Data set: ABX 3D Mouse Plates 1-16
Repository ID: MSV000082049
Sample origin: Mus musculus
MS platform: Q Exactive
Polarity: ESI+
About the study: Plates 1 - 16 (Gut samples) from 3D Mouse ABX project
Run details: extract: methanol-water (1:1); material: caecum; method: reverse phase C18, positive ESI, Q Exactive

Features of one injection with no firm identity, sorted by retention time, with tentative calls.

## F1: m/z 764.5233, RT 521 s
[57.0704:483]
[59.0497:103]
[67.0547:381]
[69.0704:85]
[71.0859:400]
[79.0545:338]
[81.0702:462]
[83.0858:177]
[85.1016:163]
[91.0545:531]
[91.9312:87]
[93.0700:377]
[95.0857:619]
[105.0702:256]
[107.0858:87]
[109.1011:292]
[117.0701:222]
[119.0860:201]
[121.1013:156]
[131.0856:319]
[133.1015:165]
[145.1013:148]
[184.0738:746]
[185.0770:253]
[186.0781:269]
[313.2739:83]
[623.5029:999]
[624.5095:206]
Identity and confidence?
Ion formula C43H75NO8P+; adduct and structure open. Likely class: Glycerophospholipids.
Peak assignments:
  57.0704 C4H9+
  59.0497 C3H7O+
  67.0547 C5H7+
  69.0704 C5H9+
  71.0859 C5H11+
  79.0545 C6H7+
  81.0702 C6H9+
  83.0858 C6H11+
  85.1016 C6H13+
  91.0545 C7H7+
  93.0700 C7H9+
  95.0857 C7H11+
  105.0702 C8H9+
  107.0858 C8H11+
  109.1011 C8H13+
  117.0701 C9H9+
  119.0860 C9H11+
  121.1013 C9H13+
  131.0856 C10H11+
  133.1015 C10H13+
  145.1013 C11H13+
  184.0738 C5H15NO4P+
  313.2739 C19H37O3+

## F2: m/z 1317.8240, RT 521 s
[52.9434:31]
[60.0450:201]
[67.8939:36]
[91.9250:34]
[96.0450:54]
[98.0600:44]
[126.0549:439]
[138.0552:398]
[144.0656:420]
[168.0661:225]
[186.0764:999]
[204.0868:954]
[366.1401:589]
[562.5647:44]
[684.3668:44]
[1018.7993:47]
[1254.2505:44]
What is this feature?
Low-mass fragments fit 168.0661 C8H10NO3+, 144.0656 C6H10NO3+, 138.0552 C7H8NO2+, 126.0549 C6H8NO2+, 96.0450 C5H6NO+, 60.0450 C2H6NO+. No formula scored well. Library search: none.

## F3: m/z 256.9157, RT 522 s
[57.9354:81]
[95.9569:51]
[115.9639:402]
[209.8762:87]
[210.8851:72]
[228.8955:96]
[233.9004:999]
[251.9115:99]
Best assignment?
Reads as inorganic or metal-containing ion.

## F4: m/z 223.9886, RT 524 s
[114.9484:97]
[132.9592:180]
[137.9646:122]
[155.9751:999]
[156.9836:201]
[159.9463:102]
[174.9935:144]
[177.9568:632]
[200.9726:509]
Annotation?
Reads as inorganic or metal-containing ion.

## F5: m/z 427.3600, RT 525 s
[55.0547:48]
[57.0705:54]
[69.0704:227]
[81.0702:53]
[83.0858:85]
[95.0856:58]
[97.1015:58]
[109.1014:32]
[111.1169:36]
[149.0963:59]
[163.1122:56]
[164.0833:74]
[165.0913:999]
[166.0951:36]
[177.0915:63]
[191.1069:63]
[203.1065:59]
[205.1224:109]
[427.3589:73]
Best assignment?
Low-mass fragments fit 163.1122 C11H15O+, 149.0963 C10H13O+, 97.1015 C7H13+, 95.0856 C7H11+, 83.0858 C6H11+, 81.0702 C6H9+, 69.0704 C5H9+, 57.0705 C4H9+. Tentative formulas, best first: C26H51O2S+, score 0.32. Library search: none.

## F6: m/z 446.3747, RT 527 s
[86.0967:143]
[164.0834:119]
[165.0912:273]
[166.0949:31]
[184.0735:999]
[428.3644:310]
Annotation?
Precursor loses H2O to 428.3644. Low-mass fragments fit 86.0967 C5H12N+. No formula scored well. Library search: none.

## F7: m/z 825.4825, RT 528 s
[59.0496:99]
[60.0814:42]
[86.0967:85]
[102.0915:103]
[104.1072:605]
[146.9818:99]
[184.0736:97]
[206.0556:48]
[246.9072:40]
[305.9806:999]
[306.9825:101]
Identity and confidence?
Ion formula probably C44H76KNaO8P+. Another ion of the same compound would help confirm this. Some main peaks are unassigned, so the spectrum may be mixed.

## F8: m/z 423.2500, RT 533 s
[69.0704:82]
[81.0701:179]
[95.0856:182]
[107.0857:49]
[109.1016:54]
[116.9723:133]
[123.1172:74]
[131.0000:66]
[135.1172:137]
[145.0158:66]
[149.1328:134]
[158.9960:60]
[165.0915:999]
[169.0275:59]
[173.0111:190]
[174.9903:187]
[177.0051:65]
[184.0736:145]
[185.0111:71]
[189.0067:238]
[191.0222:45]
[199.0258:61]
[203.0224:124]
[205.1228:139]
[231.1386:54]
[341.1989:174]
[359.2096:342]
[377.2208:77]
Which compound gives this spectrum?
Low-mass fragments fit 149.1328 C11H17+, 135.1172 C10H15+, 123.1172 C9H15+, 109.1016 C8H13+, 95.0856 C7H11+, 81.0701 C6H9+, 69.0704 C5H9+. No formula scored well. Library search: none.

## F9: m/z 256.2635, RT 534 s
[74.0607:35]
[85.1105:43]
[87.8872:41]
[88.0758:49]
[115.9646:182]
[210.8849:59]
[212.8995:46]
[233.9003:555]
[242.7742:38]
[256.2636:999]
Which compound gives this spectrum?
Ion formula probably C16H34NO+. A better scan would help confirm this.

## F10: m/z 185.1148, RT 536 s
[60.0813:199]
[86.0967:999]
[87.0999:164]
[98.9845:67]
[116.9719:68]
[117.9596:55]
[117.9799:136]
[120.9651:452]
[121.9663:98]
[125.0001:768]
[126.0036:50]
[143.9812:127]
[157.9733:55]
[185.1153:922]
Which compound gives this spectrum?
Reads as inorganic or metal-containing ion. A better scan would help confirm this.

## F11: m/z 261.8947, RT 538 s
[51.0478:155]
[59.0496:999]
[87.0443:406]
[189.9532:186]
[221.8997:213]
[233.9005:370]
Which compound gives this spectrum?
Precursor loses CO to 233.9005. Low-mass fragments fit 59.0496 C3H7O+. No formula scored well. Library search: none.

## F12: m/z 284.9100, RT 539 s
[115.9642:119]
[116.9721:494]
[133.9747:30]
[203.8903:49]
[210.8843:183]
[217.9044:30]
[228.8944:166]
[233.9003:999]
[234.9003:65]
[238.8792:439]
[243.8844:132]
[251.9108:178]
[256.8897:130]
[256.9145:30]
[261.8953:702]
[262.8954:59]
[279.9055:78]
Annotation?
Reads as inorganic or metal-containing ion.

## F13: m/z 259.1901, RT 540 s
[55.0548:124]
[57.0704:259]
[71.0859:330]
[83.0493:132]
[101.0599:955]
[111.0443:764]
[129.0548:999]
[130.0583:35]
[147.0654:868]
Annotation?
[M+H]+ of C14H26O4; probably Mono(2-ethylhexyl) adipate, CCCCC(CC)COC(=O)CCCCC(=O)O or a near isomer. Likely class: Fatty Acyls.
Peak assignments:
  55.0548 C4H7+
  57.0704 C4H9+
  71.0859 C5H11+
  83.0493 C5H7O+
  101.0599 C5H9O2+
  111.0443 C6H7O2+
  129.0548 C6H9O3+
  147.0654 C6H11O4+
Structure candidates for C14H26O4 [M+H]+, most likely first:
  0.40 Mono(2-ethylhexyl) adipate, CCCCC(CC)COC(=O)CCCCC(=O)O
  0.04 Diisobutyl adipate, CC(C)COC(=O)CCCCC(=O)OCC(C)C
  0.56 not listed

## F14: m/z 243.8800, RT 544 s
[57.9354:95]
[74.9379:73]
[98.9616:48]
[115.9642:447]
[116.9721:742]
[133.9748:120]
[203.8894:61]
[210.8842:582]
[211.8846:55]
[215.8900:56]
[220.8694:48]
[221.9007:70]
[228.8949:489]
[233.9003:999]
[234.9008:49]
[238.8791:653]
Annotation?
Reads as inorganic or metal-containing ion.

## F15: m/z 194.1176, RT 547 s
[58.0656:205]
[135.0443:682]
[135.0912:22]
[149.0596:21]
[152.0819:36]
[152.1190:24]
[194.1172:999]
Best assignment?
[M]+ of C11H16NO2; best candidate, uncertain: (4-carboxyphenyl)methyl-trimethylazanium, C[N+](C)(C)Cc1ccc(C(=O)O)cc1.
Peak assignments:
  58.0656 C3H8N+
  135.0443 C8H7O2+
  194.1172 C11H16NO2+ (precursor)
Structure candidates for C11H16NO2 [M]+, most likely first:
  0.56 (4-carboxyphenyl)methyl-trimethylazanium, C[N+](C)(C)Cc1ccc(C(=O)O)cc1
  0.06 (3-carboxyphenyl)methyl-trimethylazanium, C[N+](C)(C)Cc1cccc(C(=O)O)c1
  0.38 not listed

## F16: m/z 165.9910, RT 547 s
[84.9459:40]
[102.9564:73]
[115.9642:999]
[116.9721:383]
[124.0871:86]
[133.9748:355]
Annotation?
Reads as inorganic or metal-containing ion.

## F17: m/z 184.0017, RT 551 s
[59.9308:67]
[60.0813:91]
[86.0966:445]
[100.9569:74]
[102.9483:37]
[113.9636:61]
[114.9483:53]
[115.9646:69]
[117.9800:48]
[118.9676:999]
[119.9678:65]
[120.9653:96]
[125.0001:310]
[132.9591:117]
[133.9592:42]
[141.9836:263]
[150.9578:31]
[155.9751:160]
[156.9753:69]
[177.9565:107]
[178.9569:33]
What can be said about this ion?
Reads as inorganic or metal-containing ion.

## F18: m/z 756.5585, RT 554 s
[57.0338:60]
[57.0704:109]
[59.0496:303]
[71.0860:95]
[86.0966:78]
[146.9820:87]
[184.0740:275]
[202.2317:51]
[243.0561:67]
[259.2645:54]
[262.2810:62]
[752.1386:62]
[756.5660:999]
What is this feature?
Low-mass fragments fit 86.0966 C5H12N+, 71.0860 C5H11+, 59.0496 C3H7O+, 57.0704 C4H9+, 57.0338 C3H5O+. No formula scored well. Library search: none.

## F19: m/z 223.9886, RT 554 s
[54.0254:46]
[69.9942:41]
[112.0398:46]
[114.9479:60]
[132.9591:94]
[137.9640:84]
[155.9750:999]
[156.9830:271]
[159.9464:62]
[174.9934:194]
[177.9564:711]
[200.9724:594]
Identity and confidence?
Reads as inorganic or metal-containing ion.
